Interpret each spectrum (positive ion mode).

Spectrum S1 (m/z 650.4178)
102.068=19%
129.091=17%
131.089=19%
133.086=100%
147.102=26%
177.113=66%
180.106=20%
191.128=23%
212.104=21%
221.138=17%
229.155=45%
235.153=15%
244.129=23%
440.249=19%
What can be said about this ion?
By mass alone: 147.102 C7H15O3+, 129.091 C7H13O2+. Retention time: 423 s.

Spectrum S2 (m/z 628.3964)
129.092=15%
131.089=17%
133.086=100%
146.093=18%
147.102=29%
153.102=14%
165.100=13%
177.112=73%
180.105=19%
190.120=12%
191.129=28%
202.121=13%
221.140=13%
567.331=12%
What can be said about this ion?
By mass alone: 147.102 C7H15O3+, 133.086 C6H13O3+. Often a marker: 133.086 (polyethylene glycol unit); isomers are possible. Retention time: 423 s.

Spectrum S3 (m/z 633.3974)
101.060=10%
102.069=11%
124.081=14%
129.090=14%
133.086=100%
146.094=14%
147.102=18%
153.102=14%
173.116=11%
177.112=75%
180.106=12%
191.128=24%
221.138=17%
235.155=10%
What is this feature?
By mass alone: 147.102 C7H15O3+, 101.060 C5H9O2+. Retention time: 424 s.

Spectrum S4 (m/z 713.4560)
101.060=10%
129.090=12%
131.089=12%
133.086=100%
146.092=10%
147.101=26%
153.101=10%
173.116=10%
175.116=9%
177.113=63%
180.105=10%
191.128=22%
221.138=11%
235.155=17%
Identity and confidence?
By mass alone: 146.092 C5H12N3O2+. Retention time: 428 s.

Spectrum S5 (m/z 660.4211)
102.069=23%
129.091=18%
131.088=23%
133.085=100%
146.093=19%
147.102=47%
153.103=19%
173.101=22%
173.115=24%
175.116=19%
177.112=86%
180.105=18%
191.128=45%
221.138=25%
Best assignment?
By mass alone: 153.103 C8H13N2O+, 147.102 C7H15O3+. Retention time: 431 s.

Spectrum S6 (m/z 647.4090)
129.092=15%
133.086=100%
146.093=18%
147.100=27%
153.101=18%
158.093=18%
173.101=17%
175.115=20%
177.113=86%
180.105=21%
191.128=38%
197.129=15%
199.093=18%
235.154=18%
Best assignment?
By mass alone: 133.086 C6H13O3+, 129.092 C7H13O2+. Often a marker: 133.086 (polyethylene glycol unit); isomers are possible. Retention time: 432 s.

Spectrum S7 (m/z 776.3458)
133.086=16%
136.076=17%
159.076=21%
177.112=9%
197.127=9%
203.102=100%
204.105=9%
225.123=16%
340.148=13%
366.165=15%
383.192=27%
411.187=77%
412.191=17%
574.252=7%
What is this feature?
Likely formula C35H49N7O13 ([M+H]+, ion C35H50N7O13+). Class: Polypeptides. (p = 0.87). Retention time: 434 s.
Assigned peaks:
m/z 133.086 C6H13O3+
m/z 136.076 C8H10NO+
m/z 159.076 C6H11N2O3+
m/z 177.112 C8H17O4+
m/z 203.102 C8H15N2O4+
m/z 225.123 C11H17N2O3+

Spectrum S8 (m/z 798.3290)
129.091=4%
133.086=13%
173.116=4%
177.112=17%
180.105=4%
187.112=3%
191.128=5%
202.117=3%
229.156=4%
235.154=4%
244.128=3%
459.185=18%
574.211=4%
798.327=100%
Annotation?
Likely formula C35H49N7O13 ([M+Na]+, ion C35H49N7NaO13+). Class: Polypeptides. Another ion of the same compound would help confirm this. (p = 0.83). Retention time: 435 s.
Assigned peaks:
m/z 129.091 C7H13O2+
m/z 133.086 C6H13O3+
m/z 187.112 C13H15O+
m/z 202.117 C6H17N3NaO3+
m/z 229.156 C14H22NaO+
m/z 798.327 precursor

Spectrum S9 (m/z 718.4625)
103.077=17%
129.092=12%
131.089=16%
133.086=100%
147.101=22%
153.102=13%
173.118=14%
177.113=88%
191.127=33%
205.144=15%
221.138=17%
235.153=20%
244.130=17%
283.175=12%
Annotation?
By mass alone: 173.118 C9H17O3+, 129.092 C7H13O2+. Candidate ion formulas, none certain: C39H64N3O9+, score 0.08. Retention time: 437 s.

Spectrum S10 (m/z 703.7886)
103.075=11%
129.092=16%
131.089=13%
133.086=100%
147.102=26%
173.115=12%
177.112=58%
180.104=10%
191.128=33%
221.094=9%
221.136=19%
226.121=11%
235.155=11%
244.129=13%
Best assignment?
By mass alone: 147.102 C7H15O3+, 133.086 C6H13O3+, 129.092 C7H13O2+. Often a marker: 133.086 (polyethylene glycol unit); isomers are possible. Retention time: 438 s.

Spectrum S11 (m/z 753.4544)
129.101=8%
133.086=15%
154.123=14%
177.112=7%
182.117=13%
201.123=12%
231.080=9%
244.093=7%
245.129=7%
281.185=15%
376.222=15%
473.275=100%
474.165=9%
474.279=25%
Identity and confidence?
By mass alone: 154.123 C9H16NO+, 133.086 C6H13O3+. Often a marker: 133.086 (polyethylene glycol unit); isomers are possible. Retention time: 443 s.

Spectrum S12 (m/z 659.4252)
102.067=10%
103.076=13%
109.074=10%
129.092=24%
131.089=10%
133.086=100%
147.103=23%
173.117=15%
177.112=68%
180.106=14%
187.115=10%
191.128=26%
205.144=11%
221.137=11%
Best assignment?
By mass alone: 147.103 C7H15O3+, 129.092 C7H13O2+, 103.076 C5H11O2+. Retention time: 445 s.

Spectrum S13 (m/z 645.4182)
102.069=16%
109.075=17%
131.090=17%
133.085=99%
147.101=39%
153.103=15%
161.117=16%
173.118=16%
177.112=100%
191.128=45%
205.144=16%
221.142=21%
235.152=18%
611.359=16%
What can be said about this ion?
By mass alone: 173.118 C9H17O3+, 153.103 C8H13N2O+, 109.075 C6H9N2+. Candidate ion formulas, none certain: C30H57N6O9+, score 0.11. Retention time: 445 s.

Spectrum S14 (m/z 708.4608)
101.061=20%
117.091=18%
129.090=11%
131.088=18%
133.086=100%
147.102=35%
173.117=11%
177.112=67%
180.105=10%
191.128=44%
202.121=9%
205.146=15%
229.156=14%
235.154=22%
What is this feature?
By mass alone: 147.102 C7H15O3+, 133.086 C6H13O3+, 117.091 C6H13O2+. Often a marker: 133.086 (polyethylene glycol unit); isomers are possible. Retention time: 448 s.

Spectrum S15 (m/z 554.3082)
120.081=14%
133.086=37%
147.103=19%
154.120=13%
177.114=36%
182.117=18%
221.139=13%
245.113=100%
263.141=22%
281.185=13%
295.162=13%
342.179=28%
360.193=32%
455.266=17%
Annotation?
By mass alone: 133.086 C6H13O3+, 120.081 C8H10N+. Often a marker: 133.086 (polyethylene glycol unit); isomers are possible. Retention time: 449 s.

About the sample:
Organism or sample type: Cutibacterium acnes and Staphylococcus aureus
Acquired on: maXis
Preparation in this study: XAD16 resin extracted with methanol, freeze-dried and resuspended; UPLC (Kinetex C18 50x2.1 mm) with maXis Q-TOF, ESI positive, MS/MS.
Extract: methanol-water (4:1)
Treatment: coculture
Setting: anaerobic
Strain: KPA171202 and JE2
Medium: BHI with XAD16
Material: culture XAD16 extract
Method: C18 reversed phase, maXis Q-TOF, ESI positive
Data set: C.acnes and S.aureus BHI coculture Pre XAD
